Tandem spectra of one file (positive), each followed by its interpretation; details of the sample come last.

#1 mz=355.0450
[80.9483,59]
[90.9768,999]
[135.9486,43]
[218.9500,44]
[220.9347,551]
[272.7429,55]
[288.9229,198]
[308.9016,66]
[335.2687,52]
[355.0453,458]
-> Likely inorganic or metal-containing ion. (p = 0.80). Retention time: 206 s.

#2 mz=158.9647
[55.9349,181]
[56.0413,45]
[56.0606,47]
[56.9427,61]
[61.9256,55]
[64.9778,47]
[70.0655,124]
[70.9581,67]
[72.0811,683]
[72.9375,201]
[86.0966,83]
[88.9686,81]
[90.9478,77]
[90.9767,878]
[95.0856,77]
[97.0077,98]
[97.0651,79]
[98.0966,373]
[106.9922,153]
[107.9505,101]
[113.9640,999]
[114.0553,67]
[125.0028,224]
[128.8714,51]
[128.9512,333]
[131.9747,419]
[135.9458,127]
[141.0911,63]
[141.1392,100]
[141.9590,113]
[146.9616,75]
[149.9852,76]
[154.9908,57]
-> Likely inorganic or metal-containing ion. (p = 0.80). Retention time: 207 s.

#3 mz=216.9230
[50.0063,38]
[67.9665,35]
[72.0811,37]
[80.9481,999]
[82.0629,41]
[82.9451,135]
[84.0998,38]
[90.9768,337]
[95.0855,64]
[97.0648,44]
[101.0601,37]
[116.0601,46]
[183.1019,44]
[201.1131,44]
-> Likely salt cluster ion: C2O2ClF3Na3+. (p = 0.97). Retention time: 210 s.

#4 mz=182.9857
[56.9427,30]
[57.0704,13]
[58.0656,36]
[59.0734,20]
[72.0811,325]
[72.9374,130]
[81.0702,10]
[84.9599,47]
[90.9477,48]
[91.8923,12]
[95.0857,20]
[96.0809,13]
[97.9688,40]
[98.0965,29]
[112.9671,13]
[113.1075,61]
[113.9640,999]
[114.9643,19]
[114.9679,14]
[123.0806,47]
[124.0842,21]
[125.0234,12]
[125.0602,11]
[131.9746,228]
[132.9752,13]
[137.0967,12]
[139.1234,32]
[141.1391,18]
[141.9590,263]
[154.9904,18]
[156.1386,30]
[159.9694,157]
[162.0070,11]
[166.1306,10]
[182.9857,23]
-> Likely iron adduct ion: FeC5H7N2O2+. (p = 0.82). Retention time: 211 s.

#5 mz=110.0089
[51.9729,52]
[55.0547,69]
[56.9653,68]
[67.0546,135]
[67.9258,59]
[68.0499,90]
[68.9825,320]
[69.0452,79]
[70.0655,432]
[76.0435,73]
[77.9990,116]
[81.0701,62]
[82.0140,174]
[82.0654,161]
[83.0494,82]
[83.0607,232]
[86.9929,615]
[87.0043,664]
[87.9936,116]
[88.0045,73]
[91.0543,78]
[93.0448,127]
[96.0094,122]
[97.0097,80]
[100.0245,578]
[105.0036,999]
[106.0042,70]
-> Likely magnesium adduct ion: MgC3H4NO2+. (p = 0.88). Retention time: 212 s.

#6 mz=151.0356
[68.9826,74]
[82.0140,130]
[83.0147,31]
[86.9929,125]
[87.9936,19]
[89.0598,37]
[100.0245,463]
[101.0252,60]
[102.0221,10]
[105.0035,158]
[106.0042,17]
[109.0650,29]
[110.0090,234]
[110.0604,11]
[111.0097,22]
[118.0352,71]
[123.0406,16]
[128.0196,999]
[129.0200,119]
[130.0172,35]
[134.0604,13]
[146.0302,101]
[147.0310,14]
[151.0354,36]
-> Likely magnesium adduct ion: MgC5H7N2O2+. (p = 0.79). Retention time: 214 s.

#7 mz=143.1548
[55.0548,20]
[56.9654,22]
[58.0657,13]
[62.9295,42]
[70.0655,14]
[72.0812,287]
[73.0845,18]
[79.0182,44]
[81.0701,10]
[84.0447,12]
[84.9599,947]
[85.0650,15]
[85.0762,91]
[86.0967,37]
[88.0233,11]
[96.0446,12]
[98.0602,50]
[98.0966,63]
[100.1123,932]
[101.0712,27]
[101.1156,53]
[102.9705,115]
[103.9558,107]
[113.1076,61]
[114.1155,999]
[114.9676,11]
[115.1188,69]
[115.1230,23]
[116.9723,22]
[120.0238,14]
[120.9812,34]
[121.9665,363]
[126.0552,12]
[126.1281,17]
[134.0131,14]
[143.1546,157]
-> Likely formula C8H18N2 ([M+H]+, ion C8H19N2+). (p = 0.75). Retention time: 214 s.
Assigned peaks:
- 72.0812 C4H10N+ (loss of C4H9N)
- 85.0762 C4H9N2+ (loss of C4H10)
- 98.0966 C6H12N+ (loss of C2H7N)
- 100.1123 C6H14N+ (loss of C2H5N)
- 113.1076 C6H13N2+ (loss of C2H6)
- 143.1546 precursor

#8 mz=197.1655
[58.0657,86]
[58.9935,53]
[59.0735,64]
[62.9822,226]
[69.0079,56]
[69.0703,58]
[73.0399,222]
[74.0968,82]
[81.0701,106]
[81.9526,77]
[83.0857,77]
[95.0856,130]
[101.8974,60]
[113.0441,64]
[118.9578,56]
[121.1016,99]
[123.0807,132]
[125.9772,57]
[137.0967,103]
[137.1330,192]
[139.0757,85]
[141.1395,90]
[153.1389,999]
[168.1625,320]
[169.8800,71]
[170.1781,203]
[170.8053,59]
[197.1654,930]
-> Ion formula probably C11H21N2O+. This scan alone may not settle the call. (p = 0.69). Retention time: 216 s.
Assigned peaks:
- 58.0657 C3H8N+
- 69.0079 C2HN2O+
- 69.0703 C5H9+
- 73.0399 C2H5N2O+
- 74.0968 C4H12N+
- 81.0701 C6H9+
- 83.0857 C6H11+
- 95.0856 C7H11+
- 121.1016 C9H13+ (loss of C2H8N2O)
- 123.0807 C8H11O+ (loss of C3H10N2)
- 137.0967 C9H13O+ (loss of C2H8N2)
- 137.1330 C10H17+ (loss of CH4N2O)
- 141.1395 C8H17N2+ (loss of C3H4O)
- 153.1389 C9H17N2+ (loss of C2H4O)
- 197.1654 precursor

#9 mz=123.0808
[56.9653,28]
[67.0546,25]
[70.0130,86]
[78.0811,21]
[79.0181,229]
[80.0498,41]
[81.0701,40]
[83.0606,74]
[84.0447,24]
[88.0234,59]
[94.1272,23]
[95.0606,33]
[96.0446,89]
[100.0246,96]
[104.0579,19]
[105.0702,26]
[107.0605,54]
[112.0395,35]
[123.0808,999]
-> Likely formula C8H10O ([M+H]+, ion C8H11O+). Retention time: 217 s.

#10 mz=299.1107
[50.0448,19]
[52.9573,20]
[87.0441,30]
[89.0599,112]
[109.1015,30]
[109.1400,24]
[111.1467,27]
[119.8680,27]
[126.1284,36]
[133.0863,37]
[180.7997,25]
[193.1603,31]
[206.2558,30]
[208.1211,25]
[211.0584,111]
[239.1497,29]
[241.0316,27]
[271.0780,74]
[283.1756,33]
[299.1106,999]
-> Tentatively Triethyl citrate, CCOC(=O)CC(O)(CC(=O)OCC)C(=O)OCC (C12H20O7, [M+Na]+). Retention time: 219 s.

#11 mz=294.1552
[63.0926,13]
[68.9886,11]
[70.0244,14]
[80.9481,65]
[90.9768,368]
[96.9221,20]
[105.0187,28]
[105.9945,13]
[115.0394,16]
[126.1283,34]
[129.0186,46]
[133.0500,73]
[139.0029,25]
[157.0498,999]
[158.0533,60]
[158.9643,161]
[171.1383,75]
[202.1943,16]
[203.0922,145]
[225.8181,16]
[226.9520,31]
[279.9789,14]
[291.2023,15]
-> Likely Triethyl citrate, CCOC(=O)CC(O)(CC(=O)OCC)C(=O)OCC (C12H20O7, [M+NH4]+). (p = 0.89). Retention time: 220 s.
Ranked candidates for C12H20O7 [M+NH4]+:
- Triethyl citrate, CCOC(=O)CC(O)(CC(=O)OCC)C(=O)OCC (89%)
- not listed (11%)
Assigned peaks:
- 129.0186 C5H5O4+
- 133.0500 C5H9O4+
- 157.0498 C7H9O4+
- 171.1383 C10H19O2+
- 203.0922 C9H15O5+ (loss of C3H9NO2)

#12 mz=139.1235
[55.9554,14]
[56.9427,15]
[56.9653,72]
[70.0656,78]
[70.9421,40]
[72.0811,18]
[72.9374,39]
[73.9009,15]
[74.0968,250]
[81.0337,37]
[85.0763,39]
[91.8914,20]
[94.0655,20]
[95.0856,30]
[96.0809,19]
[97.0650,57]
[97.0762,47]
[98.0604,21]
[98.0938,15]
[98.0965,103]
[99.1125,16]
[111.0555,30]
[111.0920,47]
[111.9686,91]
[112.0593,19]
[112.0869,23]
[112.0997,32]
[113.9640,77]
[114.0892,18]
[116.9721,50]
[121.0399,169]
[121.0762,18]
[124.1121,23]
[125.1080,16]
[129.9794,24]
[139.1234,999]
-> Ion formula probably C8H15N2+. The call may need more than this one scan. Retention time: 220 s.

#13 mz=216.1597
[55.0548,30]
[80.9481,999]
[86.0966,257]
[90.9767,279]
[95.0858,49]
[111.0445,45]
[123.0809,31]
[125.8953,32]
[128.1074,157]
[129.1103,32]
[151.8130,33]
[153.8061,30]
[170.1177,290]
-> The ion is C11H22NO3+. Much of the strong signal is not assigned to this ion. Retention time: 220 s.

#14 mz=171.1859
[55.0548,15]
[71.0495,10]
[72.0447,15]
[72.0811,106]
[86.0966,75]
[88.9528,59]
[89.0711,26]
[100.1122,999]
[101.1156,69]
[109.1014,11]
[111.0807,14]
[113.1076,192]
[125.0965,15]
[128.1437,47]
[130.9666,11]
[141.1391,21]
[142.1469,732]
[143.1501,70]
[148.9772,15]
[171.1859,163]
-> Likely formula C10H22N2 ([M+H]+, ion C10H23N2+). (p = 0.89). Retention time: 221 s.
Ranked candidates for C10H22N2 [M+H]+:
- N,N,N',N'-tetraethylethene-1,2-diamine, CCN(C=CN(CC)CC)CC (17%)
- not listed (83%)
Assigned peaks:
- 72.0811 C4H10N+ (loss of C6H13N)
- 86.0966 C5H12N+ (loss of C5H11N)
- 100.1122 C6H14N+ (loss of C4H9N)
- 113.1076 C6H13N2+ (loss of C4H10)
- 128.1437 C8H18N+ (loss of C2H5N)
- 171.1859 precursor

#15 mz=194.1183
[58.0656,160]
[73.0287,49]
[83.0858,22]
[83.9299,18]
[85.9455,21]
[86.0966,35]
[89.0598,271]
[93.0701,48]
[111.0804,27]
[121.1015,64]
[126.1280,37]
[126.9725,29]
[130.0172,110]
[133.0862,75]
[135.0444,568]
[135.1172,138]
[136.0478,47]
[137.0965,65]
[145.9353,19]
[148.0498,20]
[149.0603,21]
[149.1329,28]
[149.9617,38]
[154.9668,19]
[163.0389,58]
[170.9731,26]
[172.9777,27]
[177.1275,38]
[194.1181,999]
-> Ion formula probably C11H16NO2+. (p = 0.66). Retention time: 221 s.
Ranked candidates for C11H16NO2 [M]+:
- (3-carboxyphenyl)methyl-trimethylazanium, C[N+](C)(C)Cc1cccc(C(=O)O)c1 (38%)
- (4-carboxyphenyl)methyl-trimethylazanium, C[N+](C)(C)Cc1ccc(C(=O)O)cc1 (5%)
- not listed (57%)
Assigned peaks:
- 58.0656 C3H8N+
- 73.0287 C3H5O2+
- 86.0966 C5H12N+
- 93.0701 C7H9+
- 111.0804 C7H11O+ (loss of C4H5NO)
- 121.1015 C9H13+ (loss of C2H3NO2)
- 135.0444 C8H7O2+ (loss of C3H9N)
- 135.1172 C10H15+ (loss of CHNO2)
- 137.0965 C9H13O+ (loss of C2H3NO)
- 194.1181 precursor

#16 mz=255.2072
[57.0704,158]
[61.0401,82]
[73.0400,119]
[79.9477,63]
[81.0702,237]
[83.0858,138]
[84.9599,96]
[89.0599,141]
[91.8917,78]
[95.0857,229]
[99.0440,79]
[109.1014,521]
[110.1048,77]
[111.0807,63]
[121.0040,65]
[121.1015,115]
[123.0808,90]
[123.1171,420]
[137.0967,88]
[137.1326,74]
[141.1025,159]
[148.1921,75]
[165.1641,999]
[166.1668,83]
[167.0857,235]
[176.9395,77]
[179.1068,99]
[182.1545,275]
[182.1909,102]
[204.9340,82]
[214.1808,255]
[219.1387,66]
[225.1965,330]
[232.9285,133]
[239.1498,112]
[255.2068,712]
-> Ion formula probably C14H27N2O2+. (p = 0.85). Retention time: 222 s.
Assigned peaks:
- 57.0704 C4H9+
- 73.0400 C2H5N2O+
- 81.0702 C6H9+
- 83.0858 C6H11+
- 95.0857 C7H11+
- 99.0440 C5H7O2+
- 109.1014 C8H13+
- 111.0807 C7H11O+
- 121.1015 C9H13+
- 123.0808 C8H11O+
- 123.1171 C9H15+
- 137.0967 C9H13O+
- 137.1326 C10H17+
- 141.1025 C7H13N2O+
- 165.1641 C12H21+ (loss of C2H6N2O2)
- 182.1545 C11H20NO+ (loss of C3H7NO)
- 182.1909 C12H24N+ (loss of C2H3NO2)
- 214.1808 C12H24NO2+ (loss of C2H3N)
- 225.1965 C13H25N2O+ (loss of CH2O)
- 255.2068 precursor

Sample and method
Organism: Homo sapiens
Mass spectrometer: Q Exactive
Sample: material: serum
Dataset: U19 T1000 Serum Untargeted Metabolomics
Repository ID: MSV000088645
